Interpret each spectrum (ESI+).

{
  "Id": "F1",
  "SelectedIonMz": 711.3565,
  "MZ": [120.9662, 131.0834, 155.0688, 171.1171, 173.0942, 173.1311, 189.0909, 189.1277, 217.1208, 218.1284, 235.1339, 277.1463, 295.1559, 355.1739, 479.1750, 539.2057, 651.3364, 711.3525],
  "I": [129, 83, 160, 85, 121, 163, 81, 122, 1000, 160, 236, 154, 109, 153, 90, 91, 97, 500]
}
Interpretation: Small ions: 173.1311 C13H17+. No formula scored well. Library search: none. RT = 523 s

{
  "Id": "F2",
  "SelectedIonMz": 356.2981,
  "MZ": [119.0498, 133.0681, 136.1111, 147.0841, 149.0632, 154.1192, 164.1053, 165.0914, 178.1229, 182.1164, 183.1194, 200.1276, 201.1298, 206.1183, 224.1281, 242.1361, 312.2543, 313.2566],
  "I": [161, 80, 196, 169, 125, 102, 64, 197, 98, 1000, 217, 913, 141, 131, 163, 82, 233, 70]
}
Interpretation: Small ions: 136.1111 C9H14N+. No formula scored well. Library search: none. RT = 505 s

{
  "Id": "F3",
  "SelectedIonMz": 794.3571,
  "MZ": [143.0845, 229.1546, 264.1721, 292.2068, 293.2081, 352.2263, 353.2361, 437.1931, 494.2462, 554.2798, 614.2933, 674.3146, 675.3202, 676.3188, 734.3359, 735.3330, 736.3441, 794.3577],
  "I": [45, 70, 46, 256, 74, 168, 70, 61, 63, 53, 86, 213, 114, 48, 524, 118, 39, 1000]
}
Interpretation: Precursor loses C2H4O2 to 734.3359, C6H12O6 to 614.2933. Small ions: 143.0845 C11H11+. No formula scored well. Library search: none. RT = 457 s

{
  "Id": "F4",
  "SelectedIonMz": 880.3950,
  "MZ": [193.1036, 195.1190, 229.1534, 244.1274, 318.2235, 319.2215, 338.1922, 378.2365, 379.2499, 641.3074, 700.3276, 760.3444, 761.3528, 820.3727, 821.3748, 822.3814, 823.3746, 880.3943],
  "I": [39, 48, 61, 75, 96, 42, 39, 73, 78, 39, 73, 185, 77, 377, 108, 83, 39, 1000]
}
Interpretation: Precursor loses C2H4O2 to 820.3727, C6H12O6 to 700.3276. No formula scored well. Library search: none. RT = 461 s

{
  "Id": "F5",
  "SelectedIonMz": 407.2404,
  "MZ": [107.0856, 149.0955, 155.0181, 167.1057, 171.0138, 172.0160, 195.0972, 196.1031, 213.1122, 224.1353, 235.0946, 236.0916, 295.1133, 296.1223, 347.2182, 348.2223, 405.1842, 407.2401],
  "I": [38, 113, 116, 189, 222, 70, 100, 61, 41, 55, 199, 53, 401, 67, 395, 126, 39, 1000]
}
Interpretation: Best ion formula, uncertain: C21H36NaO6+. A better scan would help confirm this. Confidence 0.72. RT = 523 s.
Peak assignments: 107.0856 C8H11+ | 149.0955 C10H13O+ | 167.1057 C10H15O2+ | 295.1133 C13H20NaO6+ | 347.2182 C19H32NaO4+ | 407.2401 C21H36NaO6+ (precursor)

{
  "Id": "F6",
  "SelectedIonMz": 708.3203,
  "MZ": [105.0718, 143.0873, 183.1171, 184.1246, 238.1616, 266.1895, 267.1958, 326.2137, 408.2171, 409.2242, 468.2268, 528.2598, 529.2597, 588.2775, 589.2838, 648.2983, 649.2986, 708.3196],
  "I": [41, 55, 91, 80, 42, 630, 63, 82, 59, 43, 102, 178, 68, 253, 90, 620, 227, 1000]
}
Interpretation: Precursor loses C2H4O2 to 648.2983. No formula scored well. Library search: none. RT = 451 s

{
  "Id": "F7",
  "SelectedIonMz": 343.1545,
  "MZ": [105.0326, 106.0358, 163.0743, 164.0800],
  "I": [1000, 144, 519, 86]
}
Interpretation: Tentatively Di(propylene glycol) dibenzoate, CC(COCC(C)OC(=O)c1ccccc1)OC(=O)c1ccccc1 (C20H22O5, [M+H]+). Class: Benzene and substituted derivatives. Confidence 0.60. RT = 514 s.
Peak assignments: 105.0326 C7H5O+ | 163.0743 C10H11O2+
Structure candidates for C20H22O5 [M+H]+, most likely first: Di(propylene glycol) dibenzoate, CC(COCC(C)OC(=O)c1ccccc1)OC(=O)c1ccccc1, p=0.60 | 2-(2-benzoyloxypropoxy)propyl benzoate, CC(COC(=O)c1ccccc1)OCC(C)OC(=O)c1ccccc1, p=0.11 | 3-(3-benzoyloxypropoxy)propyl benzoate, O=C(OCCCOCCCOC(=O)c1ccccc1)c1ccccc1, p=0.10 | 2-(1-benzoyloxypropan-2-yloxy)propyl benzoate, CC(COC(=O)c1ccccc1)OC(C)COC(=O)c1ccccc1, p=0.09 | other, p=0.10

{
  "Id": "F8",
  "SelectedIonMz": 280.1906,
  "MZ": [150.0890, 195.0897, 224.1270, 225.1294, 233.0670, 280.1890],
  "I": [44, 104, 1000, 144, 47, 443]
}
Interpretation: Precursor loses C4H8 to 224.1270. Candidate ion formulas, none certain: C16H26NO3+, score 0.27. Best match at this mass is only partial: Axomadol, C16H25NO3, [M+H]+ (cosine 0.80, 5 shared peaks). RT = 515 s

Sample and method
Source: Cutibacterium acnes
MS platform: maXis
Study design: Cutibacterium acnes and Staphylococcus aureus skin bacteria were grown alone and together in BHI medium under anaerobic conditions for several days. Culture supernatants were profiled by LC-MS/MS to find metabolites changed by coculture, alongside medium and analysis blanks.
This injection: time: day 8; strain: KPA171202; treatment: monoculture; material: culture supernatant; extract: methanol-water (4:1); medium: BHI broth, anaerobic
Title: C.acnes and S.aureus BHI coculture
Repository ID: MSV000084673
